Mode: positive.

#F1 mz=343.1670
110.0707|289;
129.1006|245;
138.0905|186 [C8H12NO+];
139.0224|468;
146.0615|303;
147.0659|644;
152.0524|755 [C8H10NS+];
153.0552|213;
155.0823|221;
180.0472|999 [C9H10NOS+];
181.0506|189;
182.0632|379 [C9H12NOS+];
182.1260|241;
183.0658|208;
183.1140|317;
215.1382|192 [C10H19N2O3+];
269.0945|840 [C12H17N2O3S+ loss of C4H10O];
270.0986|225
ID: Ion C16H27N2O4S+, likely [M+H]+ of C16H26N2O4S; structure open. This scan alone may not settle the call. Estimated probability 0.82. Retention 0.7 min.

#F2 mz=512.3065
127.0843|99;
136.0750|108 [C8H10NO+];
157.0959|98 [C7H13N2O2+];
169.1327|541 [C9H17N2O+];
171.1124|106 [C8H15N2O2+];
173.0869|150;
197.1266|676;
198.1335|132 [C8H16N5O+];
199.1054|106 [C7H13N5O2+•];
201.1247|115 [C12H15N3+•];
209.0941|148;
215.1392|114 [C10H19N2O3+];
217.1172|999 [C9H17N2O4+];
218.1187|117;
228.1316|258;
229.1531|95 [C11H21N2O3+];
266.1487|114 [C13H20N3O3+];
296.1944|157 [C15H26N3O3+]
ID: Ion C24H42N5O7+, likely [M+H]+ of C24H41N5O7; structure open. Class: Polypeptides. This scan alone may not settle the call. Estimated probability 0.88. Retention 2.9 min.

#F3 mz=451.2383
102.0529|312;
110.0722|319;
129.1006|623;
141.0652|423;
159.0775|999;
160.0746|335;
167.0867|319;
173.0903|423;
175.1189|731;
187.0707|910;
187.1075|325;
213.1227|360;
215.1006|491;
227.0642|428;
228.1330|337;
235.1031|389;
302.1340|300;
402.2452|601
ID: Low-mass fragments fit 141.0652 C6H9N2O2+. Retention 3.0 min.

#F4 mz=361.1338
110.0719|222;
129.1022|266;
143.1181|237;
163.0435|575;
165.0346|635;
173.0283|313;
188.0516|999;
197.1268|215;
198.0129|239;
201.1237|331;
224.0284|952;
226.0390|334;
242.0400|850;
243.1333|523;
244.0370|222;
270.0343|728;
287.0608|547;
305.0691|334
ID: Precursor loses C4H8 to 305.0691. Low-mass fragments fit 143.1181 C7H15N2O+, 129.1022 C6H13N2O+. Retention 3.0 min.

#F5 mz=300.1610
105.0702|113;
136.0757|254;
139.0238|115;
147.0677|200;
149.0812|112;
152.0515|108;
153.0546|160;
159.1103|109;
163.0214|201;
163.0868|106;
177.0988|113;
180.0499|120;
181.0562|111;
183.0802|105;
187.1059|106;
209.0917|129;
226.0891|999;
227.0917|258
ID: Low-mass fragments fit 153.0546 C8H9O3+, 136.0757 C8H10NO+, 105.0702 C8H9+. Often a marker: 136.0757 (tyrosine immonium); isomers are possible. Ranked ion formulas (unconfirmed): C15H26NO3S+ (score 0.10, explains 47%). Retention 3.1 min.

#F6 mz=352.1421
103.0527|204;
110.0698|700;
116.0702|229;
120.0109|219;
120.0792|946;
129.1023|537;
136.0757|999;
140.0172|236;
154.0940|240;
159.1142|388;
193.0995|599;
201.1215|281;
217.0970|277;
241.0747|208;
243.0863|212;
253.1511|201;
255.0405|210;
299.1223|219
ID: Best ion formula, uncertain: C14H26NO7S+. This scan alone may not settle the call. Retention 3.1 min.

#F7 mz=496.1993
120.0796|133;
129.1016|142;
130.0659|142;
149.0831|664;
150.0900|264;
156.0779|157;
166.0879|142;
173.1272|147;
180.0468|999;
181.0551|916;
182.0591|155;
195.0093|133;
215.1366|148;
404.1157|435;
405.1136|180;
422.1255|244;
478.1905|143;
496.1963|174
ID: Low-mass fragments fit 120.0796 C8H10N+. Retention 3.3 min.

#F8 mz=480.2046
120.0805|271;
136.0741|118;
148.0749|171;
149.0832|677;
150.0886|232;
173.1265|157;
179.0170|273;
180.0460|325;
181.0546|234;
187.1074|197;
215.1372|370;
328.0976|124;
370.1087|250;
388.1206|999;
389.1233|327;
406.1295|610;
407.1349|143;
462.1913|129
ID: Precursor loses H2O to 462.1913. Low-mass fragments fit 120.0805 C8H10N+. Often a marker: 120.0805 (phenylalanine immonium); isomers are possible. Retention 3.8 min.

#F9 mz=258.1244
99.1158|33;
115.0529|113 [C9H7+];
116.0619|232 [C9H8+•];
118.0616|33;
131.0495|41 [C9H7O+];
133.0880|50;
138.0528|33;
151.0291|168;
153.0305|64;
157.0759|36;
167.0251|41;
168.0573|999 [C9H11ClN+ loss of C4H10O2];
169.0611|145;
170.0534|343;
186.0657|35;
211.1476|44;
212.1263|43;
222.1074|34
ID: Ion C13H21ClNO2+, likely [M+H]+ of C13H20ClNO2; structure open. Class: Benzene and substituted derivatives. Estimated probability 0.90. Retention 3.8 min.
Ranked candidates for C13H20ClNO2 [M+H]+: CC(NC(C)(C)CO)C(O)c1cccc(Cl)c1 0.39; not listed 0.61

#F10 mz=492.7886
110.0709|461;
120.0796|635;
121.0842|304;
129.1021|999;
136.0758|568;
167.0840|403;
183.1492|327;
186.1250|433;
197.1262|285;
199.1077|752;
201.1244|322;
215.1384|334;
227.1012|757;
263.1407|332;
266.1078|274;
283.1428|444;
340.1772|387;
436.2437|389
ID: Low-mass fragments fit 136.0758 C8H10NO+, 129.1021 C6H13N2O+, 120.0796 C8H10N+. Often a marker: 136.0758 (tyrosine immonium), 120.0796 (phenylalanine immonium); isomers are possible. Retention 3.9 min.

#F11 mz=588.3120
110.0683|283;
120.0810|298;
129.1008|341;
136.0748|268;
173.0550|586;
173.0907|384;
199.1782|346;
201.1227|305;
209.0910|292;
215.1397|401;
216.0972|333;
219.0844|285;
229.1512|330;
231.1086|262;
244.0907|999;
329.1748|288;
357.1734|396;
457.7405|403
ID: Low-mass fragments fit 120.0810 C8H10N+. Often a marker: 120.0810 (phenylalanine immonium); isomers are possible. Retention 3.9 min.

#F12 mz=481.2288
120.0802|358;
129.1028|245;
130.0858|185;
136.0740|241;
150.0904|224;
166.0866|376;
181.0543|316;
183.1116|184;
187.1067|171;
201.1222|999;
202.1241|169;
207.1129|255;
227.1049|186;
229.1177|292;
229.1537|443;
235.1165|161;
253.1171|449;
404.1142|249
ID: Low-mass fragments fit 166.0866 C9H12NO2+, 129.1028 C6H13N2O+, 120.0802 C8H10N+. Often a marker: 120.0802 (phenylalanine immonium); isomers are possible. Retention 3.9 min.

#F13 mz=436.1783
139.0211|98 [C7H7OS+];
146.0599|133 [C9H8NO+];
147.0672|229 [C9H9NO+•];
149.0833|163 [C9H11NO+•];
150.0908|139 [C9H12NO+];
152.0524|310 [C8H10NS+];
165.0545|612 [C9H9O3+];
166.0569|57;
173.1275|57;
180.0473|663 [C9H10NOS+];
181.0551|830 [C9H11NOS+•];
182.0582|130;
302.0839|219 [C16H16NO3S+];
303.0864|70;
344.0945|181;
362.1053|999 [C18H20NO5S+ loss of C4H10O];
363.1076|203;
364.1031|67
ID: Best ion formula, uncertain: C22H30NO6S+. Estimated probability 0.68. Retention 4.0 min.

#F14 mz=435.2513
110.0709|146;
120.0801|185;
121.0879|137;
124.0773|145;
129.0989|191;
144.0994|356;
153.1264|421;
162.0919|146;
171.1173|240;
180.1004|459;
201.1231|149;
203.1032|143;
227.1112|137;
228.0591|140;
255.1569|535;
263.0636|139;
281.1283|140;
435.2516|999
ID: Low-mass fragments fit 171.1173 C13H15+, 120.0801 C8H10N+. Often a marker: 120.0801 (phenylalanine immonium); isomers are possible. Retention 4.5 min.

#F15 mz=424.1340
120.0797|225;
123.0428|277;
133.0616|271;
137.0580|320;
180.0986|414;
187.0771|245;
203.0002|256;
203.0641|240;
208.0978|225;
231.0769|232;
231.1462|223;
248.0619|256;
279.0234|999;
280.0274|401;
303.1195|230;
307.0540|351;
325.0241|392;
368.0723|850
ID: Precursor loses C4H8 to 368.0723. Low-mass fragments fit 120.0797 C8H10N+. Often a marker: 120.0797 (phenylalanine immonium); isomers are possible. Retention 4.7 min.

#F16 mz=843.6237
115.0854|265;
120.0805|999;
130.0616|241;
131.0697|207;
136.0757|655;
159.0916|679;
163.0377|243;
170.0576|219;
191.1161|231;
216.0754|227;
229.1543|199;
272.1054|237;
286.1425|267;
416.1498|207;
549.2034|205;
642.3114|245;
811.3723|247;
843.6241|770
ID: Low-mass fragments fit 136.0757 C8H10NO+, 120.0805 C8H10N+, 115.0854 C5H11N2O+. Often a marker: 136.0757 (tyrosine immonium), 120.0805 (phenylalanine immonium); isomers are possible. Retention 4.7 min.

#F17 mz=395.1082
125.0066|96;
133.0565|122;
134.0567|98;
135.0663|122 [C8H9NO+•];
136.0734|171;
166.0324|454 [C8H8NOS+];
167.0403|87;
178.1108|134;
209.0735|108 [C10H13N2OS+];
229.0557|134 [C7H17O4S2+];
231.0863|97 [C11H19OS2+];
272.1108|240 [C16H18NOS+];
274.1081|81;
313.1373|95 [C18H21N2OS+ loss of H2O3S];
314.1107|159;
315.1511|999 [C18H23N2OS+ loss of SO3];
316.1566|322;
317.1506|92
ID: Best ion formula, uncertain: C18H23N2O4S2+. Estimated probability 0.61. Retention 5.0 min.
Ranked candidates for C18H22N2O4S2 [M+H]+: Cc1ccc(Sc2cc(OS(=O)(=O)O)ccc2N2CCNCC2)c(C)c1 (in silico) 0.20; not listed 0.80

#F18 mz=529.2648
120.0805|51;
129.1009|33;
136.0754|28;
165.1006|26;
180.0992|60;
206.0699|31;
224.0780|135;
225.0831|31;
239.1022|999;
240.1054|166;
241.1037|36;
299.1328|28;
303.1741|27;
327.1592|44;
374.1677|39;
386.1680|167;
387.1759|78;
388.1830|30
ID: Low-mass fragments fit 120.0805 C8H10N+. Ranked ion formulas (unconfirmed): C27H37N4O7+ (score 0.18, explains 100%). Retention 5.1 min.

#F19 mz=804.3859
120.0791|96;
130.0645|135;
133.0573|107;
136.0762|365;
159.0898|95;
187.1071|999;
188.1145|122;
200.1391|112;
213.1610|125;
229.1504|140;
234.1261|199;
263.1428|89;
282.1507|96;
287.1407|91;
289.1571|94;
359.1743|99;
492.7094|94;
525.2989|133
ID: Low-mass fragments fit 136.0762 C8H10NO+, 130.0645 C9H8N+. Often a marker: 136.0762 (tyrosine immonium); isomers are possible. Retention 5.1 min.

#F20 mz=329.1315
106.0648|41 [C7H8N+];
109.0102|167 [C6H5S+];
118.0648|72 [C8H8N+];
119.0487|55 [C8H7O+];
119.0727|122 [C8H9N+•];
120.0799|168 [C8H10N+];
136.0208|53 [C7H6NS+];
147.0904|56 [C9H11N2+];
150.0367|690 [C8H8NS+];
151.0411|62;
161.0587|56 [C10H9O2+];
162.1132|54;
268.0771|44 [C16H14NOS+ loss of C2H7NO];
272.0717|61 [C15H14NO2S+ loss of C3H7N];
286.0894|918 [C16H16NO2S+ loss of C2H5N];
287.0926|123;
327.1157|50;
329.1315|999 [C18H21N2O2S+ precursor]
ID: Likely 3-methyl-4-(2-piperazin-1-ylphenyl)sulfanylbenzoic acid, Cc1cc(C(=O)O)ccc1Sc1ccccc1N1CCNCC1 (C18H20N2O2S, [M+H]+). Class: Diazinanes. Estimated probability 0.73. Retention 5.3 min.
Ranked candidates for C18H20N2O2S [M+H]+: 3-methyl-4-(2-piperazin-1-ylphenyl)sulfanylbenzoic acid, Cc1cc(C(=O)O)ccc1Sc1ccccc1N1CCNCC1 0.73; not listed 0.27

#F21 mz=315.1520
125.0055|98 [C6H5OS+];
133.0514|213 [C8H7NO+•];
134.0591|98 [C8H8NO+];
135.0678|149 [C8H9NO+•];
136.0748|211 [C8H10NO+];
152.0154|81 [C7H6NOS+];
154.0304|72;
164.0164|57 [C8H6NOS+];
165.0231|79;
166.0316|999 [C8H8NOS+];
167.0345|110;
178.1090|101 [C10H14N2O+•];
211.0998|70;
229.0537|299 [C13H11NOS+•];
230.0584|63;
258.0934|137 [C15H16NOS+ loss of C3H7N];
272.1091|191 [C16H18NOS+ loss of C2H5N];
315.1518|544 [C18H23N2OS+ precursor]
ID: Tentatively 3-(2,4-dimethylphenyl)sulfanyl-4-piperazin-1-ylphenol, Cc1ccc(Sc2cc(O)ccc2N2CCNCC2)c(C)c1 or a related isomer (C18H22N2OS, [M+H]+). Class: Diazinanes. Estimated probability 0.52. Retention 5.5 min.

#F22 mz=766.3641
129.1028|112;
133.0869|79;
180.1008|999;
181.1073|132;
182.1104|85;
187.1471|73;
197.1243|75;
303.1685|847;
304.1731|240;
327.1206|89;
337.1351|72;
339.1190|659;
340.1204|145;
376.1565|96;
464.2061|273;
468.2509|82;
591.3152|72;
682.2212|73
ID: Low-mass fragments fit 129.1028 C6H13N2O+. Retention 5.5 min.

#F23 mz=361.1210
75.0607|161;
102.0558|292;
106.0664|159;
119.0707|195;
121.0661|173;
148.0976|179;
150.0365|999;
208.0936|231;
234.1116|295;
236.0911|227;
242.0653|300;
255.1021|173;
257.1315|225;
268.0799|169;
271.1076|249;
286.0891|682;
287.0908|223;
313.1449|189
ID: Precursor loses C2H5NO2 to 286.0891. Low-mass fragments fit 119.0707 C5H11O3+. Retention 5.5 min.

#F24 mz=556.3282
149.0231|179 [C8H5O3+];
156.0697|156;
166.0531|593 [C5H12NO3S+];
191.1115|177;
209.1256|167;
215.1434|174 [C15H19O+];
227.1396|156;
256.1380|198 [C9H22NO7+];
299.1381|204;
319.2411|353;
337.2509|999;
343.1621|378 [C16H25NO7+•];
355.2602|180 [C24H35O2+];
438.2936|344 [C25H42O6+•];
443.2318|269 [C22H37NO6S+•];
466.2349|159 [C25H38O6S+•];
502.2941|369;
503.2920|344 [C25H45NO7S+•]
ID: Best ion formula, uncertain: C29H50NO7S+. Class: Steroids and steroid derivatives. Estimated probability 0.52. Retention 6.1 min.

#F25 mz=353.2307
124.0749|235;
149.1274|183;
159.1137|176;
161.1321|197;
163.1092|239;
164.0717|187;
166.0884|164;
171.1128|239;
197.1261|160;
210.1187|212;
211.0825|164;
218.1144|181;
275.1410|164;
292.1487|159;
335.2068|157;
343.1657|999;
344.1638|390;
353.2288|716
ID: Low-mass fragments fit 161.1321 C12H17+, 149.1274 C6H17N2O2+. Retention 6.3 min.

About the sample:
The study covers: Homo sapiens, Rattus norvegicus
Acquired on: maXis
Preparation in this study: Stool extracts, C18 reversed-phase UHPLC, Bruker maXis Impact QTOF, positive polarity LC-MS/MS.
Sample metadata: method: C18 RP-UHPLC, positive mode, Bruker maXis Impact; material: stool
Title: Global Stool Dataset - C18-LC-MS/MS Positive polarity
